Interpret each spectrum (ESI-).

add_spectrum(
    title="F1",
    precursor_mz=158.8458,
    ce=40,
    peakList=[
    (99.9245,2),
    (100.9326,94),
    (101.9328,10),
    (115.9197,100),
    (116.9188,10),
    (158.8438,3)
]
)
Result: Likely inorganic or metal-containing ion. Confidence 0.80. The spectrum may be mixed. Observed at 386 s.

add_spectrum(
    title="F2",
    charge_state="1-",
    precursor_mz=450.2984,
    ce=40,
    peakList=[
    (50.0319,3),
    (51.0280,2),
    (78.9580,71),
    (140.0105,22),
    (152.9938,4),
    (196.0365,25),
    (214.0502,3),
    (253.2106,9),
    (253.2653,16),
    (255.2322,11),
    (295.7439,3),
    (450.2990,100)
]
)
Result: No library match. Formula candidates: C22H45NO6P- 0.88. The first would be C22H46NO6P as [M-H]-. If C22H45NO6P-: main product ions: 196.0365 C5H11NO5P-, 152.9938 C3H6O5P-, 140.0105 C2H7NO4P-, 78.9580 O3P-. Observed at 385 s.

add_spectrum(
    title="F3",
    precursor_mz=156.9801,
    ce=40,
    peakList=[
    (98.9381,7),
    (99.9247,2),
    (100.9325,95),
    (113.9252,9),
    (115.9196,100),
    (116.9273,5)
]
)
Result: Likely inorganic or metal-containing ion. Confidence 0.80. Observed at 386 s.

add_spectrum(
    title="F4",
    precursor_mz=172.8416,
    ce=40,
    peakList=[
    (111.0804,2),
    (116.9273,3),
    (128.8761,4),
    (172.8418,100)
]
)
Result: Likely inorganic or metal-containing ion. This scan alone may not settle the call. Confidence 0.78. Observed at 382 s.

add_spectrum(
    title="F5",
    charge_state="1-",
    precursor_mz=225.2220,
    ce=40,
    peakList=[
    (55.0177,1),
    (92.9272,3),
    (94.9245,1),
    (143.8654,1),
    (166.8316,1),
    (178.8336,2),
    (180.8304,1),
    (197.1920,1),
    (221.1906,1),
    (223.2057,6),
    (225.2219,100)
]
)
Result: Ion C15H29O-, likely [M-H]- of C15H30O; structure open. Observed at 383 s.

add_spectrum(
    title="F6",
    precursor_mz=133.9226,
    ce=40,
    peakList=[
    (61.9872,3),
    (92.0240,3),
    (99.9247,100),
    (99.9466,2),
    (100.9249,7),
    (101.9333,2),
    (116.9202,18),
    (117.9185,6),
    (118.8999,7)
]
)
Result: Likely inorganic or metal-containing ion. Confidence 0.80. Observed at 384 s.

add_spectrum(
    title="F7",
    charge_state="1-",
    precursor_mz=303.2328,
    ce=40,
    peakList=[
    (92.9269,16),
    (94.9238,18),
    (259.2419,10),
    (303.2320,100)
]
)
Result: The ion is C20H31O2-. Observed at 385 s.

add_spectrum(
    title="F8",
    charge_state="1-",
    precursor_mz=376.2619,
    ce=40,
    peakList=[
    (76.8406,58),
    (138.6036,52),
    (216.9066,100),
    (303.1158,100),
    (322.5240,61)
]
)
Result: The ion is C19H39NO4P-. This ion alone may not settle the call. Some main peaks are unassigned, so the spectrum may be mixed. Observed at 383 s.

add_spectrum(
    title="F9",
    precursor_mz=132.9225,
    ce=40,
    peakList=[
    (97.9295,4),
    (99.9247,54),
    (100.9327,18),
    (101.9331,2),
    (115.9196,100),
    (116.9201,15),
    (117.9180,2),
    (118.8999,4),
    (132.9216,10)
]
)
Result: Likely inorganic or metal-containing ion. Confidence 0.80. Observed at 385 s.

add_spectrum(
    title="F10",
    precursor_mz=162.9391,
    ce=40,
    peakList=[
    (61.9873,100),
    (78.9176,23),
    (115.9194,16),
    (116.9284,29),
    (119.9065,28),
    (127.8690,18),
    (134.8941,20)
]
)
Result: Likely inorganic or metal-containing ion. Confidence 0.80. The spectrum may be mixed. Observed at 389 s.

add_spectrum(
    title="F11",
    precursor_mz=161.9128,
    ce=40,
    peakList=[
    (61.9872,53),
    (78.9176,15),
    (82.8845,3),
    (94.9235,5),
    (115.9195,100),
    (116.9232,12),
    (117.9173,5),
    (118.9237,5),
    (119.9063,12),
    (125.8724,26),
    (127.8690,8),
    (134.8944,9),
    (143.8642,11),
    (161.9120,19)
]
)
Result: Likely inorganic or metal-containing ion. Confidence 0.80. Observed at 387 s.

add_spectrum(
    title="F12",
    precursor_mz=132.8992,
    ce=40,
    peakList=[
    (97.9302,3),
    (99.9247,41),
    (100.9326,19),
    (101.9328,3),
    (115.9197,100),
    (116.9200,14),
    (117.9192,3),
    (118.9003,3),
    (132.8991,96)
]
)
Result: Likely inorganic or metal-containing ion. Confidence 0.80. The spectrum may be mixed. Observed at 385 s.

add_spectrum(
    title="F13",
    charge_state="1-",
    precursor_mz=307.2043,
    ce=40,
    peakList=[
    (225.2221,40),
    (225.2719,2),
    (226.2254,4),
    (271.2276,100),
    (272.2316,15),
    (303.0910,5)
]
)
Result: The ion is C16H32ClO3-. This ion alone may not settle the call. Observed at 383 s.

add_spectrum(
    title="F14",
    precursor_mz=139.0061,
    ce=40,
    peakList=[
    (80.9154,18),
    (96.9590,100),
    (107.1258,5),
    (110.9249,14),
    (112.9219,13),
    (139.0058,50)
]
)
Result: Ion C3H7O4S-, likely [M-H]- of C3H8O4S; structure open. Confidence 0.72. Observed at 385 s.
Assigned peaks: 96.9590 HO4S-; 139.0058 C3H7O4S- (precursor)
Ranked candidates for C3H8O4S [M-H]-: propyl hydrogen sulfate, CCCOS(=O)(=O)O: 10%; propan-2-yl hydrogen sulfate, CC(C)OS(=O)(=O)O: 8%; something else: 82%

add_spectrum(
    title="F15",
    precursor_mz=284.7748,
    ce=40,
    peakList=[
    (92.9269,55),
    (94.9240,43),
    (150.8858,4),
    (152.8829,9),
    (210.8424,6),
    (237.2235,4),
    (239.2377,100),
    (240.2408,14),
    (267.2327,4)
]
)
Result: Likely inorganic or metal-containing ion. Confidence 0.80. The spectrum may be mixed. Observed at 388 s.

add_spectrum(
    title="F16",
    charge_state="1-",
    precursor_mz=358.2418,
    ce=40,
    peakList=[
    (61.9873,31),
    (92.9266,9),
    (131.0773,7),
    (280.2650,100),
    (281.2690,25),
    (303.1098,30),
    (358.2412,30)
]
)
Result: Best ion formula, uncertain: C19H36NO3S-. Observed at 384 s.

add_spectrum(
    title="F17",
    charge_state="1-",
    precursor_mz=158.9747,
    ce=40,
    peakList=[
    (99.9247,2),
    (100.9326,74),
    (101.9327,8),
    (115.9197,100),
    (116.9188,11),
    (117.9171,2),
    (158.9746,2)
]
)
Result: Likely inorganic or metal-containing ion. Confidence 0.80. Observed at 385 s.

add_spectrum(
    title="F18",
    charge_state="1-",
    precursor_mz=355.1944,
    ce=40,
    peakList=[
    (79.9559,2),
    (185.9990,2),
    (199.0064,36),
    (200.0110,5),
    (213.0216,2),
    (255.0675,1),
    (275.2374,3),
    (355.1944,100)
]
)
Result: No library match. Formula candidates: C19H31O4S- 0.47. Observed at 380 s.

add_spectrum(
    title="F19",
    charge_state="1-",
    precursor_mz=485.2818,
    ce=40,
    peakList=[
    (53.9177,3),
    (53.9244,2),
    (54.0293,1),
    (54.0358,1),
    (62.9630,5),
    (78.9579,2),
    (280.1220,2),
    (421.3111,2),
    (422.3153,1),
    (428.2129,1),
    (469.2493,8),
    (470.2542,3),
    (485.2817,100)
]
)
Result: Tentatively CC(C)(C)c1cc2c(c(C(C)(C)C)c1)OP(=O)(O)Oc1c(cc(C(C)(C)C)cc1C(C)(C)C)C2 (C29H43O4P, [M-H]-). Confidence 0.66. Observed at 388 s.
Assigned peaks: 78.9579 O3P-; 280.1220 C15H21O3P-•; 469.2493 C28H38O4P-; 485.2817 C29H42O4P- (precursor)
Ranked candidates for C29H43O4P [M-H]-: CC(C)(C)c1cc2c(c(C(C)(C)C)c1)OP(=O)(O)Oc1c(cc(C(C)(C)C)cc1C(C)(C)C)C2: 66%; something else: 34%

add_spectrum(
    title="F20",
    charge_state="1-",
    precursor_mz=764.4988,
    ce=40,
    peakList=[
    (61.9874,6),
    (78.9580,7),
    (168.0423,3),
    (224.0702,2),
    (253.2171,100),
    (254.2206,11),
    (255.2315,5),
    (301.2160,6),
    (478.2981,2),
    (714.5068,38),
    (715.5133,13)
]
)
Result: Best ion formula, uncertain: C40H76ClNO8P-. Observed at 378 s.

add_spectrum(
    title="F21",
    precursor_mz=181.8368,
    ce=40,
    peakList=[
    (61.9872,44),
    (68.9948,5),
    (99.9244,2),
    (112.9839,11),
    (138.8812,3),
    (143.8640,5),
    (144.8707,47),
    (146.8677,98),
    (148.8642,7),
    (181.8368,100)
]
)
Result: Likely inorganic or metal-containing ion. Confidence 0.80. Observed at 387 s.

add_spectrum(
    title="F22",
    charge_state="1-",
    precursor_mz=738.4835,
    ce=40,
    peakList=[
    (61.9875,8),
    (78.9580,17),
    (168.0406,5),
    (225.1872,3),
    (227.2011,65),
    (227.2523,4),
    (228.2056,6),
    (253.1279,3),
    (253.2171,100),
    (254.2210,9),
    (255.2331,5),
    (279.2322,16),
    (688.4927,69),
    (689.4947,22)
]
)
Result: Best ion formula, uncertain: C38H74ClNO8P-. Observed at 382 s.

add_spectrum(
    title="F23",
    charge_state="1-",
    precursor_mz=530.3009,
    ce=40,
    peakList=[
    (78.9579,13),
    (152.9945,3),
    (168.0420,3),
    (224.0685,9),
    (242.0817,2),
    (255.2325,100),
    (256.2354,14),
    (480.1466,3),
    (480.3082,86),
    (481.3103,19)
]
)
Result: The ion is C24H50ClNO7P-. Observed at 382 s.

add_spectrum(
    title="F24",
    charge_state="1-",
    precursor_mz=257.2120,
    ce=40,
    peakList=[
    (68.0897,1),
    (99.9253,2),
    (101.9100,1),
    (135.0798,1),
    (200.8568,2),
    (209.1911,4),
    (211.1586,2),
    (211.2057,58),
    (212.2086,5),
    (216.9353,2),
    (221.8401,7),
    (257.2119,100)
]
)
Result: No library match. Formula candidates: C15H29O3- 0.89. Precursor loses CH2O2 to 211.2057. Observed at 379 s.

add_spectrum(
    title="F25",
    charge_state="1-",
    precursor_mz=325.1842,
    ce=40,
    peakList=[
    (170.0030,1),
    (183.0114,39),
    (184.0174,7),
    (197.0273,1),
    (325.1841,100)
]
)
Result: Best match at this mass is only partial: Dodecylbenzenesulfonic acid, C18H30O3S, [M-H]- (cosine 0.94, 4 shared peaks). Formula candidates: C18H29O3S- 0.39. Observed at 379 s.

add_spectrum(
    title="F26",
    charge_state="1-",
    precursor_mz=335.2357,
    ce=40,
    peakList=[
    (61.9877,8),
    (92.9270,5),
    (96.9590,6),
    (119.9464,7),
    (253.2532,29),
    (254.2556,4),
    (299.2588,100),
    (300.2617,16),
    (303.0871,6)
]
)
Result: The ion is C18H36ClO3-. Observed at 389 s.

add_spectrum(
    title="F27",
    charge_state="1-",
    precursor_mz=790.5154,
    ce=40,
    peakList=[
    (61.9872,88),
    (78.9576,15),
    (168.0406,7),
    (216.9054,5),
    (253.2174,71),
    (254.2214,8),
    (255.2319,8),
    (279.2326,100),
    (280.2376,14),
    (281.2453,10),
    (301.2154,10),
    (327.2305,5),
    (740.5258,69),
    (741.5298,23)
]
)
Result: Best ion formula, uncertain: C42H78ClNO8P-. Observed at 383 s.

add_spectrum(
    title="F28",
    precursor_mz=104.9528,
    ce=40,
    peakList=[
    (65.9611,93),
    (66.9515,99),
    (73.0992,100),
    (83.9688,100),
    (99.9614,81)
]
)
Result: Likely inorganic or metal-containing ion. Confidence 0.65. Observed at 387 s.

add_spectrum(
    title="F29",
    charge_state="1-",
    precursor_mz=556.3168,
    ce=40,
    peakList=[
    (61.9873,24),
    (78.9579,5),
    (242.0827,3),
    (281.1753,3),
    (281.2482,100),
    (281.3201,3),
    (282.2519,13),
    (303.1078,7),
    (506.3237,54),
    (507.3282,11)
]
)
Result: The ion is C26H52ClNO7P-. Observed at 380 s.

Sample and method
Source: Homo sapiens
Instrument: Thermo Orbitrap Exploris 120
Method: negative ion mode, C18
Material: whole blood
Run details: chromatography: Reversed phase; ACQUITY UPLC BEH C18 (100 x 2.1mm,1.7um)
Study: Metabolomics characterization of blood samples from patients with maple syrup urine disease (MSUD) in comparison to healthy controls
